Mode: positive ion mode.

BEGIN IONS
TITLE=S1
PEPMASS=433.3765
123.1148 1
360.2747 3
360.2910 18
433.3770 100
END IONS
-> Tentative composition C27H49N2O2+. Eluted at 152 s.
Assigned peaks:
- m/z 360.2910 C23H38NO2+ loss of C4H11N
- m/z 433.3770 C27H49N2O2+ precursor

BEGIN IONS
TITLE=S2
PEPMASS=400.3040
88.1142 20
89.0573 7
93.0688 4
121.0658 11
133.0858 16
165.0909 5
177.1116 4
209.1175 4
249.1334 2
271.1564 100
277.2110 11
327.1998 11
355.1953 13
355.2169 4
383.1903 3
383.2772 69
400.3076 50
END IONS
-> Tentatively Triton X-45(n=4), CC(C)(C)CC(C)(C)c1ccc(OCCOCCOCCOCCO)cc1 or a related isomer (C22H38O5, [M+NH4]+). Likely class: Benzene and substituted derivatives. Eluted at 142 s.
Chance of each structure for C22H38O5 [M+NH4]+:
- Triton X-45(n=4), CC(C)(C)CC(C)(C)c1ccc(OCCOCCOCCOCCO)cc1 (0.39)
- CCCCCC(C)(C)c1ccc(OCCOCCOCCOCCO)cc1 (0.03)
- other (0.58)
Assigned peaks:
- m/z 93.0688 C7H9+
- m/z 121.0658 C8H9O+
- m/z 165.0909 C10H13O2+
- m/z 209.1175 C12H17O3+
- m/z 271.1564 C14H23O5+
- m/z 383.2772 C22H39O5+ loss of NH3
- m/z 400.3076 C22H42NO5+ precursor

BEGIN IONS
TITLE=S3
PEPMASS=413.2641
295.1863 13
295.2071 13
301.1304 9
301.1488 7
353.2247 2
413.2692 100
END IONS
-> Tentative composition C24H38NaO4+. Eluted at 137 s.
Assigned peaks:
- m/z 295.1863 C15H28NaO4+
- m/z 295.2071 C21H27O+
- m/z 413.2692 C24H38NaO4+ precursor

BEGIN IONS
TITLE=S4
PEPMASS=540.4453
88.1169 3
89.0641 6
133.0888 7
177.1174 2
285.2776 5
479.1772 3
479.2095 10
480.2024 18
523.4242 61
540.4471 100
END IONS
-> Tentative composition C28H62NO8+. This spectrum alone may not be enough to confirm it. Eluted at 148 s.
Chance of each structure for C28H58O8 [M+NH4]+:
- Poly THF n7, OCCCCOCCCCOCCCCOCCCCOCCCCOCCCCOCCCCO (0.10)
- other (0.90)
Assigned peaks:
- m/z 285.2776 C18H37O2+
- m/z 523.4242 C28H59O8+ loss of NH3
- m/z 540.4471 C28H62NO8+ precursor

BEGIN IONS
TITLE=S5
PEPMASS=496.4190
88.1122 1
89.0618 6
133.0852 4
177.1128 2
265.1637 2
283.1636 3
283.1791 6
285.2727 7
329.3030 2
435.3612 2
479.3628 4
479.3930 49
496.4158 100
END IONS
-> Neutral losses: NH3 to 479.3930. Eluted at 156 s.

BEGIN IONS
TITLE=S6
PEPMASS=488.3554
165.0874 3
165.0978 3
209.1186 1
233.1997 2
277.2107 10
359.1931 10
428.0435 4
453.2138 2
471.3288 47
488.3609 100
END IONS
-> Tentative composition C26H50NO7+. Eluted at 150 s.
Chance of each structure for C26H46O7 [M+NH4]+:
- CC(C)(C)CC(C)(C)c1ccc(OCCOCCOCCOCCOCCOCCO)cc1 (0.37)
- other (0.63)
Assigned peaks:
- m/z 471.3288 C26H47O7+ loss of NH3
- m/z 488.3609 C26H50NO7+ precursor

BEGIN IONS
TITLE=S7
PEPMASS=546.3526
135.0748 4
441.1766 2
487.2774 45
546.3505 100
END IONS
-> Tentative composition C26H54NNaO7P+. Eluted at 148 s.
Assigned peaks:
- m/z 487.2774 C23H45NaO7P+ loss of C3H9N
- m/z 546.3505 C26H54NNaO7P+ precursor

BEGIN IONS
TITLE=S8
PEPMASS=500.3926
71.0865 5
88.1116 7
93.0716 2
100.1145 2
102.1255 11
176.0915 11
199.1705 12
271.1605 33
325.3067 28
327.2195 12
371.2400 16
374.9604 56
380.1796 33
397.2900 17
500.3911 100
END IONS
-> Small ions: 88.1116 C5H14N+, 71.0865 C5H11+. Eluted at 140 s.

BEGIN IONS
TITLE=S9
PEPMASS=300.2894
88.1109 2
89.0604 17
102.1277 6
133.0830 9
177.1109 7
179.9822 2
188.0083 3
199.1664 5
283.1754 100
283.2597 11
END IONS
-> Tentative composition C18H38NO2+. Some main peaks are unassigned, so the spectrum may be mixed. Eluted at 146 s.

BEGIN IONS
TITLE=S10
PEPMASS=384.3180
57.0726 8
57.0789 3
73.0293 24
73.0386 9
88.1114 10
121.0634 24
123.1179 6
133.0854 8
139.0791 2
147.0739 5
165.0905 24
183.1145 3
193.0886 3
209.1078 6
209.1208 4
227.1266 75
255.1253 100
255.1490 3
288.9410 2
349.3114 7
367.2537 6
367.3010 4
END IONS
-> Small ions: 123.1179 C9H15+, 88.1114 C5H14N+, 73.0386 C2H5N2O+, 73.0293 C3H5O2+. Eluted at 139 s.

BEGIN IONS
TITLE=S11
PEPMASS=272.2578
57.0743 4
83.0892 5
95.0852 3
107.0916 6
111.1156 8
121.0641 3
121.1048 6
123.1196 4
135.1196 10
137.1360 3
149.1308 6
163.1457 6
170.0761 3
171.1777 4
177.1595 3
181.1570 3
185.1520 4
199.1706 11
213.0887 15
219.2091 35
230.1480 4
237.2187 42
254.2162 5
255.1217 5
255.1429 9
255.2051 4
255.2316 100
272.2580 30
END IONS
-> Tentative composition C16H34NO2+. A better scan would help confirm this. Eluted at 144 s.
Assigned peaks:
- m/z 111.1156 C8H15+
- m/z 199.1706 C12H23O2+ loss of C4H11N
- m/z 255.2316 C16H31O2+ loss of NH3
- m/z 272.2580 C16H34NO2+ precursor

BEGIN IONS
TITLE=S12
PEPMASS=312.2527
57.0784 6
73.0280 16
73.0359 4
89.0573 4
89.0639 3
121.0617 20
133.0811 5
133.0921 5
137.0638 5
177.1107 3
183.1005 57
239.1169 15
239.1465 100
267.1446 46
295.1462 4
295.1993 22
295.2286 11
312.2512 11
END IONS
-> The ion is C18H34NO3+. Eluted at 142 s.

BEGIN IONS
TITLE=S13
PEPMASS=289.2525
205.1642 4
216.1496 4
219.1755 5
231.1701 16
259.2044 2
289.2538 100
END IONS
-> Tentative composition C20H33O+. Eluted at 151 s.

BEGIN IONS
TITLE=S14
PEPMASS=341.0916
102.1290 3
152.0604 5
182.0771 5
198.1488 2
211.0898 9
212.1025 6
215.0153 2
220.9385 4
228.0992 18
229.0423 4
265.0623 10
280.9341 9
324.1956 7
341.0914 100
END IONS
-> Formula candidates: C13H17N4O5S+ (score 0.09, explains 72%). Small ions: 102.1290 C6H16N+. Eluted at 149 s.

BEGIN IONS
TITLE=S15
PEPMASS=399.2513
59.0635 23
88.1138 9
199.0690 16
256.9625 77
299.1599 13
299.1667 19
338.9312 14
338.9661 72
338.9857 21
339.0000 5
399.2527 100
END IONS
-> Tentative composition C18H40O7P+. Some main peaks are unassigned, so the spectrum may be mixed. Eluted at 142 s.

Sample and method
Sample origin: Homo sapiens
Run details: treatment: before acute exercise; material: subcutaneous adipose tissue; method: QTOF positive mode
Dataset: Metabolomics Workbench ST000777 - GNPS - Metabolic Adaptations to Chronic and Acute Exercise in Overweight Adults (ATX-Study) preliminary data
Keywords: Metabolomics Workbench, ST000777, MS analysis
